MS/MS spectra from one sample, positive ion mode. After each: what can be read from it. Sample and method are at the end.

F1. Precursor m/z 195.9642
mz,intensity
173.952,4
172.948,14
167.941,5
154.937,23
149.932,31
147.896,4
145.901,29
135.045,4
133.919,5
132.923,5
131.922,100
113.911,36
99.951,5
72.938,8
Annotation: Reads as inorganic or metal-containing ion. tR 12.4 min.

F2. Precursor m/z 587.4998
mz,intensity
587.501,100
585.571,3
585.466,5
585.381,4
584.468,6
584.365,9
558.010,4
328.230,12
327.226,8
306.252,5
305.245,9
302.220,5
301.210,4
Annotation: Best ion formula, uncertain: C36H68NaO4+. tR 11.4 min.

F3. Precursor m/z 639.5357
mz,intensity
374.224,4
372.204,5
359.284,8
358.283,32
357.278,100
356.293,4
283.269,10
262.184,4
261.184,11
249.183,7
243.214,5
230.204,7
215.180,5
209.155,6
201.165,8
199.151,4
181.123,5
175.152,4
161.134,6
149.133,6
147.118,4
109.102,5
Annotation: Small ions: 161.134 C12H17+, 109.102 C8H13+. Formula: undetermined. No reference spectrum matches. tR 10.6 min.

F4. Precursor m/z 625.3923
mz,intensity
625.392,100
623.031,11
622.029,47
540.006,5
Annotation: Best ion formula, uncertain: C32H58NaO10+. This ion alone may not settle the call. tR 11.2 min.

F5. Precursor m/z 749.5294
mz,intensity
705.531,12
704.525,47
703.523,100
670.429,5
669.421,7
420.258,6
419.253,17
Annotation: Tentative formulas, best first: C49H69N2O4+ 0.13. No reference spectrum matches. tR 11.5 min.

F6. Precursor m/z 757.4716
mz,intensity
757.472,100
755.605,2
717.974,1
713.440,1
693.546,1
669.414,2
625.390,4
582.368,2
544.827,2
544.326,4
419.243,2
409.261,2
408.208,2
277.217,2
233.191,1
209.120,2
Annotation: Likely formula C38H70O13 ([M+Na]+, ion C38H70NaO13+). This ion alone may not settle the call. tR 11.7 min.

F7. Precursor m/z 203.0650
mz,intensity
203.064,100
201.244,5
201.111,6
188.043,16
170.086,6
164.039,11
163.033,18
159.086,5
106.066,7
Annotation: Likely formula C11H10N2S ([M+H]+, ion C11H11N2S+). Class: Benzimidazoles. tR 12.1 min.
Possible structures (probability): 1,6-dimethyl-[1,3]thiazolo[3,2-a]benzimidazole, Cc1ccc2c(c1)nc1scc(C)n12 as [M+H]+ 0.27; 1,4-dimethyl-[1,3]thiazolo[3,2-a]benzimidazol-4-ium, Cc1csc2n1c1ccccc1[n+]2C as [M]+ 0.15; Cc1ccc2nc3scc(C)n3c2c1 as [M+H]+ (in silico) 0.10; something else 0.48

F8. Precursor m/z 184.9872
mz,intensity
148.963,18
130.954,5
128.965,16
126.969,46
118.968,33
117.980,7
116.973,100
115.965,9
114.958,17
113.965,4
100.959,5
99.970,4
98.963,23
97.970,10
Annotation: Reads as inorganic or metal-containing ion. tR 12.2 min.

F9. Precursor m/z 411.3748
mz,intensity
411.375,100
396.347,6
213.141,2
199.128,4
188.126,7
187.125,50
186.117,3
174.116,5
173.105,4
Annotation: Best ion formula, uncertain: C28H47N2+. This scan alone may not settle the call. tR 11.1 min.

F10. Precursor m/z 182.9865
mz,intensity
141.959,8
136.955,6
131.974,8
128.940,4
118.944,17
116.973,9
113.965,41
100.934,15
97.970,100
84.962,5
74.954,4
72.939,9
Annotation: Reads as inorganic or metal-containing ion. tR 12.4 min.

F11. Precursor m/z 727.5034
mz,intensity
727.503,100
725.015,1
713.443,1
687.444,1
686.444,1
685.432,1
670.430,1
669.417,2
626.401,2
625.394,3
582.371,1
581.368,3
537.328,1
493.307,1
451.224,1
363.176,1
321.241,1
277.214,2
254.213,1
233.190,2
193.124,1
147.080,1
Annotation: Formula: undetermined. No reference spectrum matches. tR 11.8 min.

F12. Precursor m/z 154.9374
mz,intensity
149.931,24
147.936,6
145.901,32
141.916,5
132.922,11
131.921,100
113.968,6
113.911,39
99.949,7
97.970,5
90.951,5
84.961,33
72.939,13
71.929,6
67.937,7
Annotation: Reads as inorganic or metal-containing ion. tR 12.3 min.

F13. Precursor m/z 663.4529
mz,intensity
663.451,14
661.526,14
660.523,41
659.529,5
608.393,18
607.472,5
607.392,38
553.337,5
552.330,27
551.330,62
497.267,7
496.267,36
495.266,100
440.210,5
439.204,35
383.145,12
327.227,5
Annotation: Losses from the precursor: C4H8 to 607.392. The ion is C42H64O4P+. This scan alone may not settle the call. tR 10.9 min.

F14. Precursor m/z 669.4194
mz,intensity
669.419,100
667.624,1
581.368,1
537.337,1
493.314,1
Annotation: The ion is C34H62NaO11+. This ion alone may not settle the call. tR 12.0 min.

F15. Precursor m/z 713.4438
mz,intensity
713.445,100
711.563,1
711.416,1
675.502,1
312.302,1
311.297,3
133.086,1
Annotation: Best ion formula, uncertain: C36H66NaO12+. This ion alone may not settle the call. tR 11.0 min.

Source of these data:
Source: Homo sapiens
Instrument: maXis
Preparation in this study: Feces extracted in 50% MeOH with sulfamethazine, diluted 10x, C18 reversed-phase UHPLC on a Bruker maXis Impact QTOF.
Sample metadata: material: feces; treatment: with buffer; clinical group: HIV infection with opioid and methamphetamine addiction; method: C18 RP-UHPLC, Bruker maXis Impact; extract: 50% methanol
Study: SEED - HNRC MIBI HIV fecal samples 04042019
Tags: CMI, SEED, HIV, fecal, Human
